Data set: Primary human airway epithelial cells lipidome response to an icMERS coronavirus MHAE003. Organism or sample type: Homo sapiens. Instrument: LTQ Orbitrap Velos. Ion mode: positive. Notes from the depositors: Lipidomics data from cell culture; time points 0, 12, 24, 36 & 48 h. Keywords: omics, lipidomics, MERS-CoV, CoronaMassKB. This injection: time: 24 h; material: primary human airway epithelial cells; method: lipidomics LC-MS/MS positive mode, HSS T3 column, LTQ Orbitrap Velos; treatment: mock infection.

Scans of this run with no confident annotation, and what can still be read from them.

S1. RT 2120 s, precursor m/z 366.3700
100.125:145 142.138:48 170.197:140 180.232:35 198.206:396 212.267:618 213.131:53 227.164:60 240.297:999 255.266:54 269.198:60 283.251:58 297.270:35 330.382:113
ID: Tentative composition C24H48NO+. This scan alone may not settle the call. Much of the strong signal is not assigned to this ion.

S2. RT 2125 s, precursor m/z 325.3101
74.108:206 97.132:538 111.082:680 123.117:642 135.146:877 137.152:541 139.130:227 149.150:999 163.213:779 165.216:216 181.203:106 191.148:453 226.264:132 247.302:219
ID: Composition C21H41O2+; not identified further. This scan alone may not settle the call. Much of the strong signal is not assigned to this ion.

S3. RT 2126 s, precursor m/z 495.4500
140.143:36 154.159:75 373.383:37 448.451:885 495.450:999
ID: Ranked ion formulas (unconfirmed): C30H59N2O3+ (score 0.83, explains 92%). Top candidate: [M+H]+ of C30H58N2O3. Under C30H59N2O3+: assigned ions: 373.383 C27H49+, 154.159 C10H20N+, 140.143 C9H18N+.

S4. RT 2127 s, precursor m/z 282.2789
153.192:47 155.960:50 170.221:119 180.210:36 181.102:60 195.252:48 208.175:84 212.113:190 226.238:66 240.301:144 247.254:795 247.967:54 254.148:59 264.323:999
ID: Tentative composition C18H36NO+. Much of the strong signal is not assigned to this ion.

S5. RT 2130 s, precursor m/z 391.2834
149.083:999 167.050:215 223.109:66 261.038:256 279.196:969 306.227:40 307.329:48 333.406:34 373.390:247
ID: Tentative composition C24H39O4+.

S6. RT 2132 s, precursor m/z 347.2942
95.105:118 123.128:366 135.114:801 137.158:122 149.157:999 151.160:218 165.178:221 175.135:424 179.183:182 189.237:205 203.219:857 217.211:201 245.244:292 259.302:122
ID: Composition C23H39O2+; not identified further. This scan alone may not settle the call. Much of the strong signal is not assigned to this ion.

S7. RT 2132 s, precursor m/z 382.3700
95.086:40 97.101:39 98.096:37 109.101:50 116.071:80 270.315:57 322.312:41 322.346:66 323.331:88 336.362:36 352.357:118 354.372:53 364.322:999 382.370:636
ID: Tentative composition C24H48NO2+. Much of the strong signal is not assigned to this ion.

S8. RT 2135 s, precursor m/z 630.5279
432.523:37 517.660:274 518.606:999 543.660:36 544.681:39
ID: Likely inorganic or metal-containing ion. This scan alone may not settle the call.

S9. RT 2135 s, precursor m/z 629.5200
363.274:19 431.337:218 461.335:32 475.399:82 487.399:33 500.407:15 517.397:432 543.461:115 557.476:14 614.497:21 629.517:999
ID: Likely inorganic or metal-containing ion. This scan alone may not settle the call.

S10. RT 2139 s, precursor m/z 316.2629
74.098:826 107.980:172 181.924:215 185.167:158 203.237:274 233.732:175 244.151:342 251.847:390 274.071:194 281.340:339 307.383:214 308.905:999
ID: Tentative composition C21H34NO+. This scan alone may not settle the call. Much of the strong signal is not assigned to this ion.

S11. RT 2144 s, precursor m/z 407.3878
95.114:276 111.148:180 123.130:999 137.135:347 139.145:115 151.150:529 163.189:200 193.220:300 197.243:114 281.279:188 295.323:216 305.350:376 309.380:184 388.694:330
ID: Composition C27H51O2+; not identified further. This scan alone may not settle the call. Much of the strong signal is not assigned to this ion.

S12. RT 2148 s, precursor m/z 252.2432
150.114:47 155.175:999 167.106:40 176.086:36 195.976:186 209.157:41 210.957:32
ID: Composition C15H30N3+; not identified further. This scan alone may not settle the call. Much of the strong signal is not assigned to this ion.

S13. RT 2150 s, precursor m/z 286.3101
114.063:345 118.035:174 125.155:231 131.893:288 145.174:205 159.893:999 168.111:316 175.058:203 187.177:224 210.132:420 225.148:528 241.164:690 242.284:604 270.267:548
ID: Tentative composition C18H40NO+. Much of the strong signal is not assigned to this ion.

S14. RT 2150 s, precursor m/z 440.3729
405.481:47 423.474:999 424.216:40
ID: Tentative composition C26H50NO4+. This scan alone may not settle the call. Much of the strong signal is not assigned to this ion.

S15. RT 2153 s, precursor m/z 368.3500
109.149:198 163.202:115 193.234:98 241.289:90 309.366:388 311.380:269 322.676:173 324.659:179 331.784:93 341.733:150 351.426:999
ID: Tentative composition C23H46NO2+. This scan alone may not settle the call. Much of the strong signal is not assigned to this ion.

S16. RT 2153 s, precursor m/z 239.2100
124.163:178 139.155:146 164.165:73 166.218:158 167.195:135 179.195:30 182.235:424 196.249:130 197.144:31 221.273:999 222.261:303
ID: Tentative composition C14H27N2O+. This scan alone may not settle the call. Much of the strong signal is not assigned to this ion.

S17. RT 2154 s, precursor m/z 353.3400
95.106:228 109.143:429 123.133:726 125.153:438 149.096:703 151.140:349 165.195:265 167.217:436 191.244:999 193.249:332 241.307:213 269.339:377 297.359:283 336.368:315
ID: Tentative composition C23H45O2+. This scan alone may not settle the call. Much of the strong signal is not assigned to this ion.

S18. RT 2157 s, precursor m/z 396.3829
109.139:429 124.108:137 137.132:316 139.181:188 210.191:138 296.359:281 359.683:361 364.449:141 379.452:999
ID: Tentative composition C25H50NO2+. Much of the strong signal is not assigned to this ion.

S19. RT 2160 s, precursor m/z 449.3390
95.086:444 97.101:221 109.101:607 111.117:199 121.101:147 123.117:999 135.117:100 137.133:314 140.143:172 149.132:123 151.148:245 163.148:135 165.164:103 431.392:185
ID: By mass alone: 165.164 C12H21+, 163.148 C12H19+, 151.148 C11H19+, 149.132 C11H17+, 140.143 C9H18N+, 137.133 C10H17+, 135.117 C10H15+, 123.117 C9H15+, 121.101 C9H13+, 111.117 C8H15+, 109.101 C8H13+, 97.101 C7H13+, 95.086 C7H11+.

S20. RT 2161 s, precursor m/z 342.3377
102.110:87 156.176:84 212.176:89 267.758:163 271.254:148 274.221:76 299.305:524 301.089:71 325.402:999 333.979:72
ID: Composition C21H44NO2+; not identified further. This scan alone may not settle the call. Much of the strong signal is not assigned to this ion.

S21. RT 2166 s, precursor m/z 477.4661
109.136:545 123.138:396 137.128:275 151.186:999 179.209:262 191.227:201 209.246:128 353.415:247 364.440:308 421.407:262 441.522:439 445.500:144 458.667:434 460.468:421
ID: Tentative composition C32H61O2+. This scan alone may not settle the call. Much of the strong signal is not assigned to this ion.

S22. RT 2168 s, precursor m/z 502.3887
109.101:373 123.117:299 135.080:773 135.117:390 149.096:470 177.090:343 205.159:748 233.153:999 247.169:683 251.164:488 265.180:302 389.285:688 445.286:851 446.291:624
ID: By mass alone: 135.117 C10H15+, 123.117 C9H15+, 109.101 C8H13+.

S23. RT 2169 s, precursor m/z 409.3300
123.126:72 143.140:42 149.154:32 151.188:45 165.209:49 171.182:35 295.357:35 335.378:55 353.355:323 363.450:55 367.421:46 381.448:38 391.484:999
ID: Tentative composition C25H45O4+. This scan alone may not settle the call.

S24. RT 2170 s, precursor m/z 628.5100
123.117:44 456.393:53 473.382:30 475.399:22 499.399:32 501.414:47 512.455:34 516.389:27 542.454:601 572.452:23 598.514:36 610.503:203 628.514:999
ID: By mass alone: 123.117 C9H15+. Ranked ion formulas (unconfirmed): C36H70NO7+ (score 0.10, explains 90%).

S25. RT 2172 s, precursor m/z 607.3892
95.086:47[C7H11+] 184.073:129 383.140:149[C22H24O4P+] 439.203:999[C26H32O4P+ loss of C12H24] 495.265:907[C30H40O4P+ loss of C8H16] 551.329:300[C34H48O4P+ loss of C4H8]
ID: Ion C38H56O4P+, likely [M+H]+ of C38H55O4P; structure open.
Possible structures for C38H55O4P [M+H]+ (probability): 16% CC(C)(C)c1ccc(OP(=O)(Oc2ccc(C(C)(C)C)cc2C(C)(C)C)Oc2ccc(C(C)(C)C)cc2C(C)(C)C)cc1 (in silico); 4% (2-tert-butylphenyl) bis(2,4-ditert-butylphenyl) phosphate, CC(C)(C)c1ccc(OP(=O)(Oc2ccccc2C(C)(C)C)Oc2ccc(C(C)(C)C)cc2C(C)(C)C)c(C(C)(C)C)c1; 80% none of these

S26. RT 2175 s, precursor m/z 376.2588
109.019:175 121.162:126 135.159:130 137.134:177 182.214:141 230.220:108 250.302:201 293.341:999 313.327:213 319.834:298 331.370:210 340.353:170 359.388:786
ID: Composition C21H34N3O3+; not identified further. This scan alone may not settle the call. Much of the strong signal is not assigned to this ion.

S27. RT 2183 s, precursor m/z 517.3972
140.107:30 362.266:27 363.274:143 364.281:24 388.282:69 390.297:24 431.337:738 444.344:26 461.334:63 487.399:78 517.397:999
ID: Ranked ion formulas (unconfirmed): C26H53N4O6+ (score 0.08, explains 100%).

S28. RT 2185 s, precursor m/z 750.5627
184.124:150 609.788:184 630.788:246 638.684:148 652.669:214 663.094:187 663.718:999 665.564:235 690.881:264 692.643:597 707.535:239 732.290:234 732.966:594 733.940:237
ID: Tentative composition C40H81NO9P+. Much of the strong signal is not assigned to this ion.

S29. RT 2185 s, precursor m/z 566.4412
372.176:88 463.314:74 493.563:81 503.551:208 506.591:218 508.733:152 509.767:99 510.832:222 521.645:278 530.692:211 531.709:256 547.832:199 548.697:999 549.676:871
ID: Tentative composition C33H60NO6+. This scan alone may not settle the call. Much of the strong signal is not assigned to this ion.
